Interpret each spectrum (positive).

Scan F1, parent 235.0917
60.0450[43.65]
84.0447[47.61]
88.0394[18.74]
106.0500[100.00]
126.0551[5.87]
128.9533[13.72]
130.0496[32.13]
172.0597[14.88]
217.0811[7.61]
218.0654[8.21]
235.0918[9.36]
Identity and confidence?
[M+H]+ of C8H14N2O6, probably NC(CCC(=O)NC(CO)C(=O)O)C(=O)O. Class: Carboxylic acids and derivatives. RT 10.9 min.
Structure candidates for C8H14N2O6 [M+H]+, most likely first: NC(CCC(=O)NC(CO)C(=O)O)C(=O)O 0.77 | something else 0.23
Peak assignments: m/z 60.0450 C2H6NO+ | m/z 84.0447 C4H6NO+ | m/z 88.0394 C3H6NO2+ | m/z 106.0500 C3H8NO3+ | m/z 126.0551 C6H8NO2+ | m/z 130.0496 C5H8NO3+ (*C(=O)CCC(N)C(=O)O) | m/z 172.0597 C7H10NO4+ | m/z 217.0811 C8H13N2O5+ | m/z 218.0654 C8H12NO6+ | m/z 235.0918 C8H15N2O6+ (precursor)

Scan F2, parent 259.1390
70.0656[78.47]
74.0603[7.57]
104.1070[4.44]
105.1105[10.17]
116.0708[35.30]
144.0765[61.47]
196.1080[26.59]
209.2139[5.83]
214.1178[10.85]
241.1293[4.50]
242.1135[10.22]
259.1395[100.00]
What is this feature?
[M+H]+ of C10H18N4O4; best candidate, uncertain: NC(CCCN=C1NC(=O)C(CCO)N1)C(=O)O. Class: Carboxylic acids and derivatives. RT 10.7 min.
Structure candidates for C10H18N4O4 [M+H]+, most likely first: NC(CCCN=C1NC(=O)C(CCO)N1)C(=O)O 0.52 | CC1(CO)NC(=NCCCC(N)C(=O)O)NC1=O 0.11 | something else 0.37
Peak assignments: m/z 70.0656 C4H8N+ | m/z 74.0603 C3H8NO+ | m/z 104.1070 C5H14NO+ | m/z 116.0708 C5H10NO2+ | m/z 144.0765 C5H10N3O2+ | m/z 196.1080 C9H14N3O2+ | m/z 214.1178 C9H16N3O3+ | m/z 241.1293 C10H17N4O3+ | m/z 242.1135 C10H16N3O4+ | m/z 259.1395 C10H19N4O4+ (precursor)

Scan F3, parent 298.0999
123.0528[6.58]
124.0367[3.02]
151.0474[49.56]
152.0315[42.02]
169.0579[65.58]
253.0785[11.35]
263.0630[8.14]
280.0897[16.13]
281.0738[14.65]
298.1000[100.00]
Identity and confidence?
[M+Na]+ of C10H17N3O6, probably gamma-Glutamylglutamine, NC(=O)CCC(NC(=O)CCC(N)C(=O)O)C(=O)O. Class: Carboxylic acids and derivatives. RT 10.9 min.
Structure candidates for C10H17N3O6 [M+Na]+, most likely first: gamma-Glutamylglutamine, NC(=O)CCC(NC(=O)CCC(N)C(=O)O)C(=O)O 0.85 | something else 0.15
Peak assignments: m/z 123.0528 C4H8N2NaO+ | m/z 124.0367 C4H7NNaO2+ | m/z 151.0474 C5H8N2NaO2+ | m/z 152.0315 C5H7NNaO3+ | m/z 169.0579 C5H10N2NaO3+ | m/z 253.0785 C9H14N2NaO5+ | m/z 280.0897 C10H15N3NaO5+ | m/z 281.0738 C10H14N2NaO6+ | m/z 298.1000 C10H17N3NaO6+ (precursor)

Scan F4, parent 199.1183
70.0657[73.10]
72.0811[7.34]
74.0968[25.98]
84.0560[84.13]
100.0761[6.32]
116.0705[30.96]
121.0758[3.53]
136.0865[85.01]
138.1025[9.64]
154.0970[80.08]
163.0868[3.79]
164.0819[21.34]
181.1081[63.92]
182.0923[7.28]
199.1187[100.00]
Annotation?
[M+H]+ of C8H14N4O2, probably 2-amino-5-(1H-imidazol-2-ylamino)pentanoic acid, NC(CCCNc1ncc[nH]1)C(=O)O. Class: Carboxylic acids and derivatives. RT 10.4 min.
Structure candidates for C8H14N4O2 [M+H]+, most likely first: 2-amino-5-(1H-imidazol-2-ylamino)pentanoic acid, NC(CCCNc1ncc[nH]1)C(=O)O 0.77 | something else 0.23
Peak assignments: m/z 70.0657 C4H8N+ | m/z 72.0811 C4H10N+ | m/z 74.0968 C4H12N+ | m/z 84.0560 C3H6N3+ | m/z 100.0761 C5H10NO+ | m/z 116.0705 C5H10NO2+ (*CCCC(N)C(=O)O) | m/z 121.0758 C7H9N2+ | m/z 136.0865 C7H10N3+ | m/z 138.1025 C7H12N3+ | m/z 154.0970 C7H12N3O+ | m/z 164.0819 C8H10N3O+ | m/z 181.1081 C8H13N4O+ | m/z 182.0923 C8H12N3O2+ | m/z 199.1187 C8H15N4O2+ (precursor)

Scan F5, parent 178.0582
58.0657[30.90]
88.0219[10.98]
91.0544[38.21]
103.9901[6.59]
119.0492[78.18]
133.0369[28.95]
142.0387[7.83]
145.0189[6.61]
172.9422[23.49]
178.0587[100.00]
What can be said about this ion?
Composition C6H9N3NaO2+; not identified further. RT 10.8 min.

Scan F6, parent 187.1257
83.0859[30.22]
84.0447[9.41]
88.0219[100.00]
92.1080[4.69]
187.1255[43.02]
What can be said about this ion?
[M+H]+ of C9H18N2S, probably 3-cyclohexyl-1,1-dimethylthiourea, CN(C)C(=S)NC1CCCCC1. RT 11.0 min.
Structure candidates for C9H18N2S [M+H]+, most likely first: 3-cyclohexyl-1,1-dimethylthiourea, CN(C)C(=S)NC1CCCCC1 0.73 | something else 0.27
Peak assignments: m/z 83.0859 C6H11+ (*C1CCCCC1) | m/z 88.0219 C3H6NS+ | m/z 187.1255 C9H19N2S+ (precursor)

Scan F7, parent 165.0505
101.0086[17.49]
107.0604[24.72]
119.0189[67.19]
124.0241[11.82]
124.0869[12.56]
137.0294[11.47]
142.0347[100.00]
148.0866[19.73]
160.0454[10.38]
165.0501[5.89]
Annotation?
Probably not a sample metabolite as such: magnesium adduct ion, MgC6H9N2O2+. RT 10.4 min.

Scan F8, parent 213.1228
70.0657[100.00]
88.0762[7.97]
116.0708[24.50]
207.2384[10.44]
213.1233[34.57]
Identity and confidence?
Tentatively Pro-Pro, O=C(O)C1CCCN1C(=O)C1CCCN1 or a related isomer (C10H16N2O3, [M+H]+). Class: Carboxylic acids and derivatives. RT 10.3 min.
Structure candidates for C10H16N2O3 [M+H]+, most likely first: Pro-Pro, O=C(O)C1CCCN1C(=O)C1CCCN1 0.57 | something else 0.43
Peak assignments: m/z 70.0657 C4H8N+ | m/z 88.0762 C4H10NO+ | m/z 116.0708 C5H10NO2+ | m/z 213.1233 C10H17N2O3+ (precursor)

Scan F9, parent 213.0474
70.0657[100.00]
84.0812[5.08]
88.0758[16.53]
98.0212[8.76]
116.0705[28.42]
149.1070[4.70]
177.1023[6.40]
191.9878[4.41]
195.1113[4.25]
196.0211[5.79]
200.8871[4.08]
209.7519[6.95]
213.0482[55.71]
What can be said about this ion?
Best ion formula, uncertain: C6H10N2NaO5+. RT 10.6 min.
Structure candidates for C6H10N2O5 [M+Na]+, most likely first: Glycyl-dl-aspartic acid, NCC(=O)NC(CC(=O)O)C(=O)O 0.08 | H-ASP(GLY-OH)-OH, NC(CC(=O)NCC(=O)O)C(=O)O 0.05 | NC(CC(=O)O)C(=O)NCC(=O)O 0.04 | something else 0.83
Peak assignments: m/z 70.0657 C4H8N+ | m/z 88.0758 C4H10NO+ | m/z 98.0212 C2H5NNaO2+ | m/z 116.0705 C5H10NO2+ | m/z 196.0211 C6H7NNaO5+ | m/z 213.0482 C6H10N2NaO5+ (precursor)

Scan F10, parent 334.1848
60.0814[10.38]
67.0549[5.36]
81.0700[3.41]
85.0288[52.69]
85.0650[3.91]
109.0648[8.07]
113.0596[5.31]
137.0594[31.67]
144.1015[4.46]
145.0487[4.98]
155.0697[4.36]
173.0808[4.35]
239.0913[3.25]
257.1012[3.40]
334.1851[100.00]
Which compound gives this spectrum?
Tentatively the lipid CAR 8:1;O3 (C15H27NO7, [M+H]+). RT 10.3 min.
Peak assignments: m/z 60.0814 C3H10N+ | m/z 67.0549 C5H7+ | m/z 81.0700 C6H9+ | m/z 85.0288 C4H5O2+ | m/z 85.0650 C5H9O+ | m/z 109.0648 C7H9O+ | m/z 113.0596 C6H9O2+ | m/z 137.0594 C8H9O2+ | m/z 144.1015 C7H14NO2+ | m/z 145.0487 C6H9O4+ | m/z 155.0697 C8H11O3+ | m/z 173.0808 C8H13O4+ | m/z 239.0913 C12H15O5+ | m/z 257.1012 C12H17O6+ | m/z 334.1851 C15H28NO7+ (precursor)

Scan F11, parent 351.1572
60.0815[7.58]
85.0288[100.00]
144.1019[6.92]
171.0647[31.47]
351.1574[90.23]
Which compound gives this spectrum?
Best ion formula, uncertain: C14H27N2O6S+. RT 10.8 min.
Structure candidates for C14H26N2O6S [M+H]+, most likely first: CC(CC(=O)OC(CC(=O)[O-])C[N+](C)(C)C)SCC(N)C(=O)O (in silico) 0.12 | something else 0.88
Peak assignments: m/z 60.0815 C3H10N+ | m/z 85.0288 C4H5O2+ | m/z 144.1019 C7H14NO2+ | m/z 171.0647 C8H11O4+ | m/z 351.1574 C14H27N2O6S+ (precursor)

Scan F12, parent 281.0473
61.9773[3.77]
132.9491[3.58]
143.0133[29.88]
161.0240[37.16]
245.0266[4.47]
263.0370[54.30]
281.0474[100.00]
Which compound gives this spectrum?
Probably not a sample metabolite as such: calcium adduct ion, CaC15H13O3+. RT 10.9 min.

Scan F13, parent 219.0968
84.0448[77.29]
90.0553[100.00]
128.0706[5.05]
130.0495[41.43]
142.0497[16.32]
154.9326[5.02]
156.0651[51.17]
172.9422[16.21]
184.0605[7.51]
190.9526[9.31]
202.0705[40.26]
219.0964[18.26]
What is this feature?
[M+H]+ of C8H14N2O5, probably gamma-glutamyl-beta-alanine, NC(CCC(=O)NCCC(=O)O)C(=O)O. Class: Carboxylic acids and derivatives. RT 10.6 min.
Structure candidates for C8H14N2O5 [M+H]+, most likely first: gamma-glutamyl-beta-alanine, NC(CCC(=O)NCCC(=O)O)C(=O)O 0.77 | CC(NC(=O)CCC(N)C(=O)O)C(=O)O 0.04 | something else 0.19
Peak assignments: m/z 84.0448 C4H6NO+ | m/z 90.0553 C3H8NO2+ | m/z 128.0706 C6H10NO2+ | m/z 130.0495 C5H8NO3+ | m/z 142.0497 C6H8NO3+ | m/z 156.0651 C7H10NO3+ | m/z 184.0605 C8H10NO4+ | m/z 202.0705 C8H12NO5+ | m/z 219.0964 C8H15N2O5+ (precursor)

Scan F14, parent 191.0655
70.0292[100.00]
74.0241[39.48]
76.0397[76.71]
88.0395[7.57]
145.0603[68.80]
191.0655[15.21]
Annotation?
[M+H]+ of C6H10N2O5; best candidate, uncertain: H-ASP(GLY-OH)-OH, NC(CC(=O)NCC(=O)O)C(=O)O. Class: Carboxylic acids and derivatives. RT 10.6 min.
Structure candidates for C6H10N2O5 [M+H]+, most likely first: H-ASP(GLY-OH)-OH, NC(CC(=O)NCC(=O)O)C(=O)O 0.57 | NC(CC(=O)O)C(=O)NCC(=O)O 0.08 | something else 0.35
Peak assignments: m/z 70.0292 C3H4NO+ | m/z 74.0241 C2H4NO2+ | m/z 76.0397 C2H6NO2+ | m/z 88.0395 C3H6NO2+ | m/z 145.0603 C5H9N2O3+ | m/z 191.0655 C6H11N2O5+ (precursor)

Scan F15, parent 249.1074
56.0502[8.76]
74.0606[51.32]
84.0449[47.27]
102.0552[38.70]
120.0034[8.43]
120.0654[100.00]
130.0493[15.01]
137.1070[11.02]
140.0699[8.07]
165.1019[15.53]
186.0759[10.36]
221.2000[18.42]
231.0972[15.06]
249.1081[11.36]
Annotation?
[M+H]+ of C9H16N2O6, probably gamma-glutamylthreonine, CC(O)C(NC(=O)CCC(N)C(=O)O)C(=O)O. Class: Carboxylic acids and derivatives. RT 10.5 min.
Structure candidates for C9H16N2O6 [M+H]+, most likely first: gamma-glutamylthreonine, CC(O)C(NC(=O)CCC(N)C(=O)O)C(=O)O 0.76 | something else 0.24
Peak assignments: m/z 56.0502 C3H6N+ | m/z 74.0606 C3H8NO+ | m/z 84.0449 C4H6NO+ | m/z 102.0552 C4H8NO2+ (*CCC(N)C(=O)O) | m/z 120.0654 C4H10NO3+ (*NC(C(=O)O)C(C)O) | m/z 130.0493 C5H8NO3+ (*C(=O)CCC(N)C(=O)O) | m/z 137.1070 C8H13N2+ | m/z 140.0699 C7H10NO2+ | m/z 186.0759 C8H12NO4+ | m/z 231.0972 C9H15N2O5+ | m/z 249.1081 C9H17N2O6+ (precursor)

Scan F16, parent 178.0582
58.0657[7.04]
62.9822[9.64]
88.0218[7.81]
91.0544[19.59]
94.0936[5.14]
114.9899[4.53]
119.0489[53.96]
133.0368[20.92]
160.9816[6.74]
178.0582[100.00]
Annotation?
Composition C6H9N3NaO2+; not identified further. RT 10.4 min.

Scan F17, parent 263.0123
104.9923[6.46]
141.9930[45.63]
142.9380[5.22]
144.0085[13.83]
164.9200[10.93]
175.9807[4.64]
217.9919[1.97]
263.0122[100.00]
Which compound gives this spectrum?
[M+Na]+ of C6H12N2O4S2, probably Cystine, NC(CSSCC(N)C(=O)O)C(=O)O. Class: Carboxylic acids and derivatives. RT 10.9 min.
Structure candidates for C6H12N2O4S2 [M+Na]+, most likely first: Cystine, NC(CSSCC(N)C(=O)O)C(=O)O 0.88 | something else 0.12
Peak assignments: m/z 141.9930 C3H5NNaO2S+ | m/z 144.0085 C3H7NNaO2S+ | m/z 175.9807 C3H7NNaO2S2+ | m/z 217.9919 C5H9NNaO3S2+ | m/z 263.0122 C6H12N2NaO4S2+ (precursor)

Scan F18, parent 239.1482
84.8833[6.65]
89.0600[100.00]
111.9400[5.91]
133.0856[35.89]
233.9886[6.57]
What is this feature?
[M+H]+ of C10H22O6; best candidate, uncertain: pentaethylene glycol, OCCOCCOCCOCCOCCO. Class: Organooxygen compounds. RT 10.4 min.
Structure candidates for C10H22O6 [M+H]+, most likely first: pentaethylene glycol, OCCOCCOCCOCCOCCO 0.65 | something else 0.35
Peak assignments: m/z 89.0600 C4H9O2+ | m/z 133.0856 C6H13O3+

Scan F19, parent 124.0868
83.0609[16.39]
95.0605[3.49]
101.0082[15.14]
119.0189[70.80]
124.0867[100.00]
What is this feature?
Composition C6H10N3+; not identified further. A better scan would help confirm this. RT 10.5 min.

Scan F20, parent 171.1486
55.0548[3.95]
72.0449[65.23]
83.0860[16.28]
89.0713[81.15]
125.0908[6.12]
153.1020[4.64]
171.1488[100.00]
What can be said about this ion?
Likely formula C9H18N2O ([M+H]+, ion C9H19N2O+). RT 10.8 min.
Structure candidates for C9H18N2O [M+H]+, most likely first: 3-Cyclohexyl-1,1-dimethylurea, CN(C)C(=O)NC1CCCCC1 0.28 | something else 0.72
Peak assignments: m/z 55.0548 C4H7+ | m/z 72.0449 C3H6NO+ | m/z 83.0860 C6H11+ | m/z 89.0713 C3H9N2O+ | m/z 171.1488 C9H19N2O+ (precursor)

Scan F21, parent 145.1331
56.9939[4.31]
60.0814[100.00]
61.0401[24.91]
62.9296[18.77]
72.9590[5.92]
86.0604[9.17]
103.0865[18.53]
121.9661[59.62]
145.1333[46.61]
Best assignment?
Tentatively 1,3-Dipropan-2-ylurea, CC(C)NC(=O)NC(C)C or a related isomer (C7H16N2O, [M+H]+). Class: Organic carbonic acids and derivatives. RT 10.8 min.
Structure candidates for C7H16N2O [M+H]+, most likely first: 1,3-Dipropan-2-ylurea, CC(C)NC(=O)NC(C)C 0.50 | something else 0.50
Peak assignments: m/z 60.0814 C3H10N+ | m/z 86.0604 C4H8NO+ | m/z 103.0865 C4H11N2O+ | m/z 145.1333 C7H17N2O+ (precursor)

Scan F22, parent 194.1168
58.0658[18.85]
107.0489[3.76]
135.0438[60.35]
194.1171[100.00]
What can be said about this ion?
[M]+ of C11H16NO2; best candidate, uncertain: (4-carboxyphenyl)methyl-trimethylazanium, C[N+](C)(C)Cc1ccc(C(=O)O)cc1. RT 10.7 min.
Structure candidates for C11H16NO2 [M]+, most likely first: (4-carboxyphenyl)methyl-trimethylazanium, C[N+](C)(C)Cc1ccc(C(=O)O)cc1 0.58 | (3-carboxyphenyl)methyl-trimethylazanium, C[N+](C)(C)Cc1cccc(C(=O)O)c1 0.06 | something else 0.36
Peak assignments: m/z 58.0658 C3H8N+ | m/z 107.0489 C7H7O+ | m/z 135.0438 C8H7O2+ | m/z 194.1171 C11H16NO2+ (precursor)

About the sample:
Organism or sample type: Homo sapiens
Instrument: Q-Exactive HF
Treatment: before mindfulness training (control)
Time: before training
Title: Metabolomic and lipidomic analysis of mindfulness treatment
